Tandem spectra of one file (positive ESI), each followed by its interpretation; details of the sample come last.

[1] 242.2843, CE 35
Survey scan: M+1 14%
77.013	4%
81.906	4%
94.930	21%
100.054	4%
100.112	18% = C6H14N+
112.896	5%
142.159	33% = C9H20N+
186.222	12% = C12H28N+ loss of C4H8
195.938	4%
218.150	4%
242.285	100% = C16H36N+ precursor
Result: Composition C16H36N+; not identified further. This scan alone may not settle the call. Eluted at 1198 s.

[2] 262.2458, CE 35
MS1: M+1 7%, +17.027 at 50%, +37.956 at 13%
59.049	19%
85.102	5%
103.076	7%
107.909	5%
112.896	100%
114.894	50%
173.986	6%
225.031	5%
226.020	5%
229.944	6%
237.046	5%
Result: Composition C15H33O3+; not identified further. What was isolated is the M+1 isotope of that ion. Eluted at 1200 s.

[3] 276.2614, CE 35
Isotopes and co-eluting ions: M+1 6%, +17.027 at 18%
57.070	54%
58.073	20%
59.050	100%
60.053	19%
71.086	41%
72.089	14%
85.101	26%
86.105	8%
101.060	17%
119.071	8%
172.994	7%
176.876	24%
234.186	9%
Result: Likely formula C16H34O3 ([M+H]+, ion C16H35O3+). What was isolated is the M+1 isotope of that ion. Eluted at 1199 s.

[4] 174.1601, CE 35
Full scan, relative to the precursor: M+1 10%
58.065	13% = C3H8N+
59.092	3%
62.913	3%
65.051	4%
72.045	8% = C3H6NO+
84.110	3%
100.076	100% = C5H10NO+ loss of C3H10N2
156.150	8% = C8H18N3+ loss of H2O
157.134	7% = C8H17N2O+ loss of NH3
174.161	30% = C8H20N3O+ precursor
Result: [M+H]+ of C8H19N3O; best candidate, uncertain: N-[3-(3-aminopropylamino)propyl]acetamide, CC(=O)NCCCNCCCN. Likely class: Carboxylic acids and derivatives. Eluted at 1199 s.
Candidates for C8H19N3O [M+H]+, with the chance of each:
N-[3-(3-aminopropylamino)propyl]acetamide, CC(=O)NCCCNCCCN, p=0.52
other, p=0.48

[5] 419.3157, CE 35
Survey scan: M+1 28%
50.903	12%
57.070	33% = C4H9+
67.936	12%
71.086	54% = C5H11+
77.930	13%
85.101	23% = C6H13+
92.063	13% = C7H8+•
112.896	48%
115.103	13%
149.024	100% = C8H5O3+
254.785	14%
380.263	14%
402.105	12%
Result: [M+H]+ of C26H42O4; a weak lead is Diisononyl phthalate, CC(C)CCCCCCOC(=O)c1ccccc1C(=O)OCCCCCCC(C)C or something close to it. This scan alone may not settle the call. Eluted at 1198 s.
Candidates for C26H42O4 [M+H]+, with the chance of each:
Diisononyl phthalate, CC(C)CCCCCCOC(=O)c1ccccc1C(=O)OCCCCCCC(C)C, p=0.54
Bis(3,5,5-trimethylhexyl) phthalate, CC(CCOC(=O)c1ccccc1C(=O)OCCC(C)CC(C)(C)C)CC(C)(C)C, p=0.05
bis(2,4-dimethylheptyl) benzene-1,2-dicarboxylate, CCCC(C)CC(C)COC(=O)c1ccccc1C(=O)OCC(C)CC(C)CCC, p=0.03
other, p=0.38

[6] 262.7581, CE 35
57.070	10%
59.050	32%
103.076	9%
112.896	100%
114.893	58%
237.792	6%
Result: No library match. No formula scored well. Small ions: 59.050 C3H7O+, 57.070 C4H9+. The spectrum may be mixed. Eluted at 1197 s.

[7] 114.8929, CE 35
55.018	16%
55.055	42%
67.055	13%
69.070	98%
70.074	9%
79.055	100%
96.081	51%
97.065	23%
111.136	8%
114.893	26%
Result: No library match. No formula scored well. The spectrum may be mixed. Eluted at 1199 s.

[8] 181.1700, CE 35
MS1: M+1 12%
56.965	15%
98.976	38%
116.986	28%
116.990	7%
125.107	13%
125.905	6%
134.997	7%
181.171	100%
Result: Composition C11H21N2+; not identified further. This ion alone may not settle the call. Eluted at 1199 s.

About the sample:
Species: Vibrio cholerae
Instrument: Thermo Fusion Orbitrap
Strain: N16961 background
Genotype: wild type
Method: hilic pos
Material: bacterial cells
Run details: sample source: Bacterial origin
Project: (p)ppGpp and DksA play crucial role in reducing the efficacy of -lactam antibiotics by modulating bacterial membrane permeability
